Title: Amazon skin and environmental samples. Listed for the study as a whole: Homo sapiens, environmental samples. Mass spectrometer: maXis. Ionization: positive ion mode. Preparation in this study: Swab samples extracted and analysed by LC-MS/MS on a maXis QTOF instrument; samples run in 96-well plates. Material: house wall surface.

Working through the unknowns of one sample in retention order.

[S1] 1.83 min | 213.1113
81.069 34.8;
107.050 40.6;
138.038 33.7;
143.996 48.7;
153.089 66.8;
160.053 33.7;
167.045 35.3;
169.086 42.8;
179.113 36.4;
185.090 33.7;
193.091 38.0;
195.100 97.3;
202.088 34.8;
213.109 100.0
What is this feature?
Mass differences fit H2O to 195.100, C2H4O2 to 153.089, C5H8O4 to 81.069.

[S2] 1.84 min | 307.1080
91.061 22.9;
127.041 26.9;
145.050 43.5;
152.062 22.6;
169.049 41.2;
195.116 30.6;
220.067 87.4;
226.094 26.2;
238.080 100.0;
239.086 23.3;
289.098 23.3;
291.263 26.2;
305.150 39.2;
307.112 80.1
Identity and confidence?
Mass differences fit H2O to 289.098.

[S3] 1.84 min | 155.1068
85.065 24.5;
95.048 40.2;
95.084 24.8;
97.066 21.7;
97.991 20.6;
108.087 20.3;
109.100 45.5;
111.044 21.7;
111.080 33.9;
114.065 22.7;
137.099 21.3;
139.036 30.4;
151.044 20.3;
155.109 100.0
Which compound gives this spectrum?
Mass differences fit CH2O2 to 109.100. By mass alone: 85.065 C5H9O+.

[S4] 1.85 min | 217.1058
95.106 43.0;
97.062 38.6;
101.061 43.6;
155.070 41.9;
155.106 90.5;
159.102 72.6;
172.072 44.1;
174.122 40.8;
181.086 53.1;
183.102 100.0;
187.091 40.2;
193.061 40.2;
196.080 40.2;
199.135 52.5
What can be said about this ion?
Not annotated.

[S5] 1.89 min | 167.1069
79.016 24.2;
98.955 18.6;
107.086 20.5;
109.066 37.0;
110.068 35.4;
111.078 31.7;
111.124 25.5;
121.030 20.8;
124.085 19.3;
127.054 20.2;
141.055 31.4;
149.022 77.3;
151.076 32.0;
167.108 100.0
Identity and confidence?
Ion formula C10H15O2+; adduct and structure open. Much of the strong signal is not assigned to this ion.

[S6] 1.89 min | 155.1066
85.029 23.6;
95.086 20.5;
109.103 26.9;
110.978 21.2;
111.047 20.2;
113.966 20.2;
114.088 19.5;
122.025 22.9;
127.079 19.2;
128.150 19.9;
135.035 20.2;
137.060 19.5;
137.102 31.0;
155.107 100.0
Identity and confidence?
Ion formula C9H15O2+; adduct and structure open. Much of the strong signal is not assigned to this ion.

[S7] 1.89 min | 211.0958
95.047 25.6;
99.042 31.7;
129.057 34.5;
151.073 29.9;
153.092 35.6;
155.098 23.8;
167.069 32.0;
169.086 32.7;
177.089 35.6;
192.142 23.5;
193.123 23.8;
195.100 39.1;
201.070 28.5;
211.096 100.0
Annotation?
Best ion formula, uncertain: C11H15O4+. This spectrum alone may not be enough to confirm it. Much of the strong signal is not assigned to this ion.

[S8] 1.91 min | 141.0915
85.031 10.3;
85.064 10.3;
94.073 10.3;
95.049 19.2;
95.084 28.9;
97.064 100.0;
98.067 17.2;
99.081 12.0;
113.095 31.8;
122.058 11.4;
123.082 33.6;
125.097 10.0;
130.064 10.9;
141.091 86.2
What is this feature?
Ion formula C8H13O2+; adduct and structure open. A better scan would help confirm this.
Assigned peaks: 95.049: C6H7O+; 97.064: C6H9O+; 99.081: C6H11O+; 113.095: C7H13O+; 141.091: C8H13O2+ (precursor)

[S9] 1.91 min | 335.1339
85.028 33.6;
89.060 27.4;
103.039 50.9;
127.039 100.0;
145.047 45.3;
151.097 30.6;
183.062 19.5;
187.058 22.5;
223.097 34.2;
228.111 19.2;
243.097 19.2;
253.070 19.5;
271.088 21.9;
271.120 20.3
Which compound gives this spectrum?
Best ion formula, uncertain: C14H23O9+. Much of the strong signal is not assigned to this ion.

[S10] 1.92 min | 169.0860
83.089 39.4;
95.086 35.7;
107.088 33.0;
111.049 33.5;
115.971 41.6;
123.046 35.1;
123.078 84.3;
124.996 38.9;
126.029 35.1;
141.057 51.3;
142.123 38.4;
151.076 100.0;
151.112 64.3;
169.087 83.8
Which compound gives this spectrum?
Ion formula C9H13O3+; adduct and structure open. Much of the strong signal is not assigned to this ion.

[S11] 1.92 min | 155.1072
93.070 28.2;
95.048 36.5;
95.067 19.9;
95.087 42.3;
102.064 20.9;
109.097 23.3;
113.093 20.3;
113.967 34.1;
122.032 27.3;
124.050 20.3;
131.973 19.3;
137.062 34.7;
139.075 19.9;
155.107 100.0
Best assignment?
Ion formula C9H15O2+; adduct and structure open. Much of the strong signal is not assigned to this ion.

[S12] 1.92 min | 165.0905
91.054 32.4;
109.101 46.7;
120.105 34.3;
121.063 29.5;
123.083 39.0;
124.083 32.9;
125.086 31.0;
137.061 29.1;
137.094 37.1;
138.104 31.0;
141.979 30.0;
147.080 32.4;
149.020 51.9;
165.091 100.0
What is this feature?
Best ion formula, uncertain: C10H13O2+. Much of the strong signal is not assigned to this ion.

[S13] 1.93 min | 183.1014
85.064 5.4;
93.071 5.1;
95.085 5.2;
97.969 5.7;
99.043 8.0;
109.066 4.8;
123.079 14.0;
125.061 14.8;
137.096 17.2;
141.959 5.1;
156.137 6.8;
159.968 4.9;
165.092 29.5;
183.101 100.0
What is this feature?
Ion formula C10H15O3+; adduct and structure open. A better scan would help confirm this.

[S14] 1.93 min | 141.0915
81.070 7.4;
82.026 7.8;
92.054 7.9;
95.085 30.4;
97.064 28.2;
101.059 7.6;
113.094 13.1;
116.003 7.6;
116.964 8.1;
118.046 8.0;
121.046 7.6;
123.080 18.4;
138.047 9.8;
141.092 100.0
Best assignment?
Ion formula C8H13O2+; adduct and structure open.

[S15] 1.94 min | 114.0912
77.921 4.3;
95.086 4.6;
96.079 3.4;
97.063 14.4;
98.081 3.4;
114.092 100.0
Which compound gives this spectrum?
Ion formula C6H12NO+; adduct and structure open.
